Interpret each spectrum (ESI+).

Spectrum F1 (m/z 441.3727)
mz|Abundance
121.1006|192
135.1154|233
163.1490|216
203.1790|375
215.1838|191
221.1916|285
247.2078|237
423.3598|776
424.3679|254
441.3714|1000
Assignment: Ion formula C30H49O2+; adduct and structure open. A better scan would help confirm this. It comes off at 6.6 min.

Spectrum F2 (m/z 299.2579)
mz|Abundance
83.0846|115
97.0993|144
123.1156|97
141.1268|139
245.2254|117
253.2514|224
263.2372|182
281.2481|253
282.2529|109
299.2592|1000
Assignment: Precursor loses CH2O2 to 253.2514, 3 H2O to 245.2254. Fragments with one fitting formula: 141.1268 C9H17O+, 83.0846 C6H11+. No confident formula. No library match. It comes off at 6.6 min.

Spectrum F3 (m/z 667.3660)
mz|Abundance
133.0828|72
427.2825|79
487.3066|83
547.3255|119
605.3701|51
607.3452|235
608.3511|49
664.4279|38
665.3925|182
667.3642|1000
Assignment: No confident formula. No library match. It comes off at 6.6 min.

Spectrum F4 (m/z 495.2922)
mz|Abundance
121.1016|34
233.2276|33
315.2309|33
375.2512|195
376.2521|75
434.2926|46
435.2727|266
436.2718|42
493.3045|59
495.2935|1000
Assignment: Tentative composition C25H44NaO8+. Estimated probability 0.59. It comes off at 6.6 min.
Annotated peaks: 121.1016 = C9H13+ | 375.2512 = C23H35O4+ | 435.2727 = C25H39O6+ (loss of H5NaO2) | 495.2935 = precursor

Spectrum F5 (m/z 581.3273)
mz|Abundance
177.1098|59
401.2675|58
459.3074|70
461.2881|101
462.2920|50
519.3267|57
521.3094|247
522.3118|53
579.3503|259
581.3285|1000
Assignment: Tentative composition C29H50NaO10+. Estimated probability 0.57. It comes off at 6.6 min.
Annotated peaks: 461.2881 = C27H41O6+ | 519.3267 = C28H48NaO7+ (loss of CH2O3) | 521.3094 = C29H45O8+ (loss of H5NaO2) | 581.3285 = precursor

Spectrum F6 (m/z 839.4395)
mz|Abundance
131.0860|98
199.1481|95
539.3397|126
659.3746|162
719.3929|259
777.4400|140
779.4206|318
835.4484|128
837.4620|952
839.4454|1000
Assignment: Precursor loses C6H12O6 to 659.3746. No confident formula. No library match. It comes off at 6.6 min.

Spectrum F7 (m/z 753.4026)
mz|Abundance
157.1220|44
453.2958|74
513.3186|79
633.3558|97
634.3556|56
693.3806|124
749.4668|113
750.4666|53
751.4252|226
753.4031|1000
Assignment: Fragments with one fitting formula: 157.1220 C9H17O2+. No confident formula. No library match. It comes off at 6.7 min.

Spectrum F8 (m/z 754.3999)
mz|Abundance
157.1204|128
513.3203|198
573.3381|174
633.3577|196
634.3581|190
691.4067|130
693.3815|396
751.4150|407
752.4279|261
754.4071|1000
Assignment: No confident formula. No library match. It comes off at 6.7 min.

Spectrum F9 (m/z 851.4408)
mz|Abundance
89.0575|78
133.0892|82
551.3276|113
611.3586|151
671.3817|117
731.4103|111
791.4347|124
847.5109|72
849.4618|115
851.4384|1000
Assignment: Tentative composition C42H68NaO16+. A better scan would help confirm this. It comes off at 6.7 min.

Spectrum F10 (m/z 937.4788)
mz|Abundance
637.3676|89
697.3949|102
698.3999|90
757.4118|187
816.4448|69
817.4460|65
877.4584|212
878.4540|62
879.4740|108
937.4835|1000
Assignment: Precursor loses C6H12O6 to 757.4118. No confident formula. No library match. It comes off at 6.7 min.

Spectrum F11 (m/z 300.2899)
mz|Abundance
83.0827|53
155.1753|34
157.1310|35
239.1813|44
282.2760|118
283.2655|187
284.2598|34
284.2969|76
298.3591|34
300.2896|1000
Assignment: Ion formula C18H38NO2+; adduct and structure open. It comes off at 6.7 min.

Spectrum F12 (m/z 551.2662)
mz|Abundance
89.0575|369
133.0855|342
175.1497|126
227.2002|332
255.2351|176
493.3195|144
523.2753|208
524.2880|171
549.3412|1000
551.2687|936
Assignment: Fragments with one fitting formula: 133.0855 C6H13O3+. Possible markers: 133.0855 (polyethylene glycol unit). No confident formula. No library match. It comes off at 6.7 min.

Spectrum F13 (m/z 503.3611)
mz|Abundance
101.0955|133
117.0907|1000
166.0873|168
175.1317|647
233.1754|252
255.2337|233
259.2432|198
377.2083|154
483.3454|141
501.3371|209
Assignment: Fragments with one fitting formula: 117.0907 C6H13O2+, 101.0955 C6H13O+. No confident formula. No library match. It comes off at 6.7 min.

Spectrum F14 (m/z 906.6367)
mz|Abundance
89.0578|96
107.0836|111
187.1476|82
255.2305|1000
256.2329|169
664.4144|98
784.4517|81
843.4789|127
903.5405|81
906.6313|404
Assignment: Likely CCCCCCCCCCCCCC(=O)OCCOCCOCCOCCOCCOCCOCCOCCOCCOCCOCCOCCOCCOCCOCCO or a close isomer (C44H88O17, [M+NH4]+). Class: Fatty Acyls. A better scan would help confirm this. Estimated probability 0.73. It comes off at 6.8 min.
Possible structures for C44H88O17 [M+NH4]+ (probability): 0.73 CCCCCCCCCCCCCC(=O)OCCOCCOCCOCCOCCOCCOCCOCCOCCOCCOCCOCCOCCOCCOCCO | 0.27 not listed
Annotated peaks: 187.1476 = C14H19+ | 255.2305 = C16H31O2+ | 906.6313 = precursor

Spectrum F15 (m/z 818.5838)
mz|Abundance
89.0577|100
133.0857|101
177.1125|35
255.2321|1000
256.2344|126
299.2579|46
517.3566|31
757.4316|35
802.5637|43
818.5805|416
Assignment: Tentative composition C40H84NO15+. A better scan would help confirm this. It comes off at 6.8 min.

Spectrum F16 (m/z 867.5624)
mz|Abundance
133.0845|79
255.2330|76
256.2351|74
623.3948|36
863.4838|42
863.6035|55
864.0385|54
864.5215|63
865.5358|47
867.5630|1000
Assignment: Tentative composition C42H84NaO16+. Another ion of the same compound would help confirm this. It comes off at 6.8 min.

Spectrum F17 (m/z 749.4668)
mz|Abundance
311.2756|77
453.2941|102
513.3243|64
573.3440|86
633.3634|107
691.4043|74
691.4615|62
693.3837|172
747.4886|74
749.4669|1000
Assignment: No confident formula. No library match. It comes off at 6.8 min.

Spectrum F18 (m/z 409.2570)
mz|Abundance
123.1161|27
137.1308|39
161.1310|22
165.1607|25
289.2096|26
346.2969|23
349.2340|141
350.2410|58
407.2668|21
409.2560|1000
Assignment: Tentative composition C23H37O6+. A better scan would help confirm this. It comes off at 6.8 min.

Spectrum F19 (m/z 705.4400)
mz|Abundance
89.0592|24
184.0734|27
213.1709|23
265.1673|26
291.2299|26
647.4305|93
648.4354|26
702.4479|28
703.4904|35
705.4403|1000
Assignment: Tentative composition C36H65O13+. A better scan would help confirm this. It comes off at 6.8 min.

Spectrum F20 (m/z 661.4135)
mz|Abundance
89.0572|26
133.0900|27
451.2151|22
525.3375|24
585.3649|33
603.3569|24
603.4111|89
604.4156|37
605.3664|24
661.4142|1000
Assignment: Ion formula C32H62NaO12+; adduct and structure open. A better scan would help confirm this. It comes off at 6.8 min.

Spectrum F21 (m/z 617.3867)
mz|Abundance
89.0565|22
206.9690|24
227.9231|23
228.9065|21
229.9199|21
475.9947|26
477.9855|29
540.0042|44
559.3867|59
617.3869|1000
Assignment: Tentative composition C30H58NaO11+. A better scan would help confirm this. It comes off at 6.8 min.

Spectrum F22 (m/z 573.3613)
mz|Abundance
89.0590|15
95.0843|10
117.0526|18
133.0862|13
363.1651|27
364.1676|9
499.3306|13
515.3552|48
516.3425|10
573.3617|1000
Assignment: Ion formula C28H54NaO10+; adduct and structure open. A better scan would help confirm this. It comes off at 6.9 min.

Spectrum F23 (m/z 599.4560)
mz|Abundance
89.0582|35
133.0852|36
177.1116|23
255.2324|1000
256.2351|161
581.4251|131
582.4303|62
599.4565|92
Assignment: Tentative composition C40H59N2O2+. The call may need more than this one scan. It comes off at 6.9 min.

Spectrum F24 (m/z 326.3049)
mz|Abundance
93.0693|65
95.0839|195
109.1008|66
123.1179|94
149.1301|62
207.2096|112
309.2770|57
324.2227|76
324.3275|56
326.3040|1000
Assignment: Ion formula C20H40NO2+; adduct and structure open. It comes off at 6.9 min.

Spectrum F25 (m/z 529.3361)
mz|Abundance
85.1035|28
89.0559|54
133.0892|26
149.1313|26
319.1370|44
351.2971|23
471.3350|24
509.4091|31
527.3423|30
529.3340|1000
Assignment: Ion formula C26H50NaO9+; adduct and structure open. A better scan would help confirm this. It comes off at 6.9 min.

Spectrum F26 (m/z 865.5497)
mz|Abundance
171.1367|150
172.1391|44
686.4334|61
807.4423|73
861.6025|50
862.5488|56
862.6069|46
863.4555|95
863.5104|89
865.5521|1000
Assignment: No confident formula. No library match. It comes off at 6.9 min.

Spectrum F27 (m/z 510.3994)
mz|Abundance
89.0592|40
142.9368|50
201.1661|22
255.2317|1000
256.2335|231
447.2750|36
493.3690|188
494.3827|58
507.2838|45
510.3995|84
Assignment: Tentatively CCCCCCCCCCCCCC(=O)OCCOCCOCCOCCOCCOCCO or a related isomer (C26H52O8, [M+NH4]+). Estimated probability 0.57. It comes off at 6.9 min.
Possible structures for C26H52O8 [M+NH4]+ (probability): 0.57 CCCCCCCCCCCCCC(=O)OCCOCCOCCOCCOCCOCCO | 0.43 not listed
Annotated peaks: 89.0592 = C4H9O2+ | 255.2317 = C16H31O2+ | 510.3995 = precursor

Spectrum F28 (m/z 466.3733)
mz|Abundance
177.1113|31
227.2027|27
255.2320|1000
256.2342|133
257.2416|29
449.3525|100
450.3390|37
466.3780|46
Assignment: Tentative composition C24H52NO7+. A better scan would help confirm this. It comes off at 6.9 min.

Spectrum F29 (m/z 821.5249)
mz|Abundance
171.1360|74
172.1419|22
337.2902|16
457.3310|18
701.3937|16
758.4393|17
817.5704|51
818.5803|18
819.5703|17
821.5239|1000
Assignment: Tentative composition C40H78NaO15+. A better scan would help confirm this. It comes off at 6.9 min.

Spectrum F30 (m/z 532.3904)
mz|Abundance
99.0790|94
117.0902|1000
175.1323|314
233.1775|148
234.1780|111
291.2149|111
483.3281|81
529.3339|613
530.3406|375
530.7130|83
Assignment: Fragments with one fitting formula: 117.0902 C6H13O2+. No confident formula. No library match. It comes off at 7.0 min.

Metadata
Organism: Homo sapiens
Mass spectrometer: maXis
Study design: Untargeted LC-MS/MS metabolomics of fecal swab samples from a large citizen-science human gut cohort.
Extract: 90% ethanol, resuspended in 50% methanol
Clinical group: unhealthy (not otherwise specified)
Material: feces
Title: AmericanGut3K dataset
Keywords: Fecal
